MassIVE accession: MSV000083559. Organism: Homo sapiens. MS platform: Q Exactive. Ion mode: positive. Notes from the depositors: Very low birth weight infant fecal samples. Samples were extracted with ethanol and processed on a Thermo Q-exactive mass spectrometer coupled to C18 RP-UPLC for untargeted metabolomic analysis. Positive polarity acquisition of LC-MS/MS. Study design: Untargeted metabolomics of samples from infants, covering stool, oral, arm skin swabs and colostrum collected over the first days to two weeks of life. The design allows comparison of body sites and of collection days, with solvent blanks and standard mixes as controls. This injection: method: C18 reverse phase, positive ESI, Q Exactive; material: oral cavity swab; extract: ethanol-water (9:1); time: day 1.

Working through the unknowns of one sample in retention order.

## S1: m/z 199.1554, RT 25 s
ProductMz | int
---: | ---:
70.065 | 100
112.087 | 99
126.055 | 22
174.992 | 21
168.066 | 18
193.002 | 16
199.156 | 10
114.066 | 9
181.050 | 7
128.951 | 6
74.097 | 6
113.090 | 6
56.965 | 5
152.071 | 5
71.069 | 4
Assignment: Best ion formula, uncertain: C9H19N4O+. This ion alone may not settle the call. Confidence 0.83.
Fragment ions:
70.065 C4H8N+
74.097 C4H12N+
112.087 C5H10N3+ (C4H9NO lost)
114.066 C4H8N3O+ (C5H11N lost)
199.156 precursor

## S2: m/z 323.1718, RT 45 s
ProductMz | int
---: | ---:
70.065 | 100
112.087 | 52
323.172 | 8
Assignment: Best ion formula, uncertain: C15H23N4O4+. Confidence 0.57.
Fragment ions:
70.065 C4H8N+
112.087 C5H10N3+
323.172 precursor

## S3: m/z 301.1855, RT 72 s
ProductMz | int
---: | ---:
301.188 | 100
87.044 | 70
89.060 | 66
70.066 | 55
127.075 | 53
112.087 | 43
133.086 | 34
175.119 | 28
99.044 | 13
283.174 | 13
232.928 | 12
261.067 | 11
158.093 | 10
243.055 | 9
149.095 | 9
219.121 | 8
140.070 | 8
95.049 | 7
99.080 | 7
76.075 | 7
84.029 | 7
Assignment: Neutral losses: H2O to 283.174. Fragments with one fitting formula: 89.060 C4H9O2+, 87.044 C4H7O2+, 76.075 C3H10NO+, 70.066 C4H8N+. Often a marker: 89.060 (polyethylene glycol unit), 70.066 (proline immonium); isomers are possible. No confident formula. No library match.

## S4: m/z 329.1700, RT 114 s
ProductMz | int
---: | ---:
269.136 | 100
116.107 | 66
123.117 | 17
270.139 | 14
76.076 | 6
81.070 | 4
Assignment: Fragments with one fitting formula: 123.117 C9H15+, 76.076 C3H10NO+. No confident formula. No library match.

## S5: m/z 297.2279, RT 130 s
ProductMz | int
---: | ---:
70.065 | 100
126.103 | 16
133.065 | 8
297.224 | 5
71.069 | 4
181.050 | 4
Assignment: Fragments with one fitting formula: 70.065 C4H8N+. Often a marker: 70.065 (proline immonium); isomers are possible. Formula candidates: C15H29N4O2+ (score 0.12, explains 76%). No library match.

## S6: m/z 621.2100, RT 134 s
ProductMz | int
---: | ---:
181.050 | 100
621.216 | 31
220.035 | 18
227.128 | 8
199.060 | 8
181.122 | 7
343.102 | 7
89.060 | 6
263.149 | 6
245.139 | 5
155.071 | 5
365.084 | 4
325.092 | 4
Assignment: Fragments with one fitting formula: 89.060 C4H9O2+. Formula candidates: C35H34NaO9+ (score 0.09, explains 100%). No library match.

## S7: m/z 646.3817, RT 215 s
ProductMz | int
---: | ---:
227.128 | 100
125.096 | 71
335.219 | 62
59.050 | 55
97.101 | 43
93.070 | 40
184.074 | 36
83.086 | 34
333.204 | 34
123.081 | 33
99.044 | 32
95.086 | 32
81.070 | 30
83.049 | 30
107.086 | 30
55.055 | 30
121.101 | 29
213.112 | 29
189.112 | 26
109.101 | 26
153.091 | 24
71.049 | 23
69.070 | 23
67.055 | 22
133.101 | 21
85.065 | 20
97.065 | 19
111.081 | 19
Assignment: Fragments with one fitting formula: 133.101 C10H13+, 121.101 C9H13+, 109.101 C8H13+, 107.086 C8H11+, 97.101 C7H13+, 95.086 C7H11+, 93.070 C7H9+, 83.086 C6H11+, 81.070 C6H9+, 71.049 C4H7O+, 69.070 C5H9+, 67.055 C5H7+, 59.050 C3H7O+, 55.055 C4H7+. No confident formula. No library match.

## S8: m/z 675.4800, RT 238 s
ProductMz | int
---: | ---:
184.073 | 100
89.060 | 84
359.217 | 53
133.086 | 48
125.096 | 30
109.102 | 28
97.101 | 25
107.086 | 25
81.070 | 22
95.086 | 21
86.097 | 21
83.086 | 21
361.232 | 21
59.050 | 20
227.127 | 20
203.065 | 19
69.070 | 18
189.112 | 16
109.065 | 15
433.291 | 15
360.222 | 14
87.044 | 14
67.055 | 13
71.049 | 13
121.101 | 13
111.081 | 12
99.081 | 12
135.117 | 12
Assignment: Fragments with one fitting formula: 135.117 C10H15+, 121.101 C9H13+, 109.102 C8H13+, 107.086 C8H11+, 97.101 C7H13+, 95.086 C7H11+, 89.060 C4H9O2+, 87.044 C4H7O2+, 86.097 C5H12N+, 83.086 C6H11+, 81.070 C6H9+, 69.070 C5H9+, 67.055 C5H7+, 59.050 C3H7O+. Often a marker: 89.060 (polyethylene glycol unit); isomers are possible. No confident formula. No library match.

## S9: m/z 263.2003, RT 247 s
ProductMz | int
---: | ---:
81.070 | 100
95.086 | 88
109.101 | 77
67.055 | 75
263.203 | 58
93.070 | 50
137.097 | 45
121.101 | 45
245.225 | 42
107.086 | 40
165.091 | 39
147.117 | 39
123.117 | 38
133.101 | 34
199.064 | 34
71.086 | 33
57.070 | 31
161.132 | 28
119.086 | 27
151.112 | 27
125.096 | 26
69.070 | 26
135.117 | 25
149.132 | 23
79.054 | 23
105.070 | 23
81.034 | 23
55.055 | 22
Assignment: Fragments with one fitting formula: 161.132 C12H17+, 149.132 C11H17+, 147.117 C11H15+, 137.097 C9H13O+, 135.117 C10H15+, 133.101 C10H13+, 123.117 C9H15+, 121.101 C9H13+, 119.086 C9H11+, 109.101 C8H13+, 107.086 C8H11+, 105.070 C8H9+, 95.086 C7H11+, 93.070 C7H9+, 81.070 C6H9+, 79.054 C6H7+, 71.086 C5H11+, 69.070 C5H9+, 67.055 C5H7+, 57.070 C4H9+, 55.055 C4H7+. No confident formula. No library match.

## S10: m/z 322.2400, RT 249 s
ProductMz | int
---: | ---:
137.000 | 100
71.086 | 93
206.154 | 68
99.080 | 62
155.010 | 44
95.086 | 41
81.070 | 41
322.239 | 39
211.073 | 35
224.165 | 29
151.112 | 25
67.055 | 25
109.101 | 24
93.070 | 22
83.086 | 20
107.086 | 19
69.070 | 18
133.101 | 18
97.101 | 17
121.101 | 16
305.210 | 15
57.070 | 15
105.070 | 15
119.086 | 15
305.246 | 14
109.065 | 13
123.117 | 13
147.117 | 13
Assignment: Composition C19H32NO3+; not identified further. Confidence 0.98.
Fragment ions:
57.070 C4H9+
67.055 C5H7+
69.070 C5H9+
71.086 C5H11+
81.070 C6H9+
83.086 C6H11+
93.070 C7H9+
95.086 C7H11+
97.101 C7H13+
99.080 C6H11O+
105.070 C8H9+
107.086 C8H11+
109.065 C7H9O+
109.101 C8H13+
119.086 C9H11+
121.101 C9H13+
123.117 C9H15+
133.101 C10H13+
147.117 C11H15+
151.112 C10H15O+
206.154 C13H20NO+
224.165 C13H22NO2+ (C6H10O lost)
305.210 C19H29O3+ (NH3 lost)
322.239 precursor

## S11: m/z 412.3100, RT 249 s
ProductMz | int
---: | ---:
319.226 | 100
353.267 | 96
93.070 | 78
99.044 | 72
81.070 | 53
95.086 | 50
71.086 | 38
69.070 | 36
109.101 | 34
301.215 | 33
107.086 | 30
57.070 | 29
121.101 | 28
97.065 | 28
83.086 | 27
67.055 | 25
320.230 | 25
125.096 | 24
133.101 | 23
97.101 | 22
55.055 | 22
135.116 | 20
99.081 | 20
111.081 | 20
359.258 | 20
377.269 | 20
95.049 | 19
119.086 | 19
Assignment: Fragments with one fitting formula: 135.116 C10H15+, 133.101 C10H13+, 121.101 C9H13+, 119.086 C9H11+, 109.101 C8H13+, 107.086 C8H11+, 97.101 C7H13+, 95.086 C7H11+, 93.070 C7H9+, 83.086 C6H11+, 81.070 C6H9+, 71.086 C5H11+, 69.070 C5H9+, 67.055 C5H7+, 57.070 C4H9+, 55.055 C4H7+. No confident formula. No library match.

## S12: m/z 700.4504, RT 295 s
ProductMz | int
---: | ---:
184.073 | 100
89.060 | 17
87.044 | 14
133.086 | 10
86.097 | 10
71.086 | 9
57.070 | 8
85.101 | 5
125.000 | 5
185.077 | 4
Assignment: Fragments with one fitting formula: 89.060 C4H9O2+, 87.044 C4H7O2+, 86.097 C5H12N+, 85.101 C6H13+, 71.086 C5H11+, 57.070 C4H9+. Often a marker: 89.060 (polyethylene glycol unit); isomers are possible. No confident formula. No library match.

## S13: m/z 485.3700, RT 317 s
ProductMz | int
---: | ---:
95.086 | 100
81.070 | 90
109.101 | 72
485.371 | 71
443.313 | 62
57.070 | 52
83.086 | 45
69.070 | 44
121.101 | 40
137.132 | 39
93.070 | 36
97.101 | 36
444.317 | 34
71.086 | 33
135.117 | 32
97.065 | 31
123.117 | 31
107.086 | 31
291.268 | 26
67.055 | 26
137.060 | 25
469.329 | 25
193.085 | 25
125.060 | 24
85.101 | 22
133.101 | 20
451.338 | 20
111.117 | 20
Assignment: Fragments with one fitting formula: 137.132 C10H17+, 135.117 C10H15+, 133.101 C10H13+, 123.117 C9H15+, 121.101 C9H13+, 111.117 C8H15+, 109.101 C8H13+, 107.086 C8H11+, 97.101 C7H13+, 95.086 C7H11+, 93.070 C7H9+, 85.101 C6H13+, 83.086 C6H11+, 81.070 C6H9+, 71.086 C5H11+, 69.070 C5H9+, 67.055 C5H7+, 57.070 C4H9+. No confident formula. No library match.

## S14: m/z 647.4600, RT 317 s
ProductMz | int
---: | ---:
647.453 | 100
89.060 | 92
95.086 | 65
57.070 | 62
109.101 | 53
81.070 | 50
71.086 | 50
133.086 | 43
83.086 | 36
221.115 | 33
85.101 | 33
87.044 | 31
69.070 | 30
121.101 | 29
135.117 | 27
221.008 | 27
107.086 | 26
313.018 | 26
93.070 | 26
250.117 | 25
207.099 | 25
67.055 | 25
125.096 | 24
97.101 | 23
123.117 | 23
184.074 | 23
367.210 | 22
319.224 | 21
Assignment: Fragments with one fitting formula: 135.117 C10H15+, 123.117 C9H15+, 121.101 C9H13+, 109.101 C8H13+, 107.086 C8H11+, 97.101 C7H13+, 95.086 C7H11+, 93.070 C7H9+, 89.060 C4H9O2+, 87.044 C4H7O2+, 85.101 C6H13+, 83.086 C6H11+, 81.070 C6H9+, 71.086 C5H11+, 69.070 C5H9+, 67.055 C5H7+, 57.070 C4H9+. Often a marker: 89.060 (polyethylene glycol unit); isomers are possible. No confident formula. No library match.

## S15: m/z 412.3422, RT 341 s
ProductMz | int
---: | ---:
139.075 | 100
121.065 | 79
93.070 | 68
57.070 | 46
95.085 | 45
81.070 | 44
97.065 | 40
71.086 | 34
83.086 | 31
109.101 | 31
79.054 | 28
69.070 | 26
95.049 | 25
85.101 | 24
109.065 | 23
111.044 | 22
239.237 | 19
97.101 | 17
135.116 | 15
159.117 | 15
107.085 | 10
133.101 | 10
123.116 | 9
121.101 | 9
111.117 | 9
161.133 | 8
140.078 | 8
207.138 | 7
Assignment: Formula candidates: C24H46NO4+ (score 0.83, explains 100%). If C24H46NO4+: fragments: 239.237 C16H31O+, 207.138 C13H19O2+, 161.133 C12H17+, 159.117 C12H15+, 139.075 C8H11O2+, 135.116 C10H15+, 133.101 C10H13+, 123.116 C9H15+, 121.101 C9H13+, 121.065 C8H9O+, 111.117 C8H15+, 111.044 C6H7O2+, 109.101 C8H13+, 109.065 C7H9O+, 107.085 C8H11+, 97.101 C7H13+, 97.065 C6H9O+, 95.085 C7H11+, 95.049 C6H7O+, 93.070 C7H9+, 85.101 C6H13+, 83.086 C6H11+, 81.070 C6H9+, 79.054 C6H7+, 71.086 C5H11+, 69.070 C5H9+, 57.070 C4H9+. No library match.
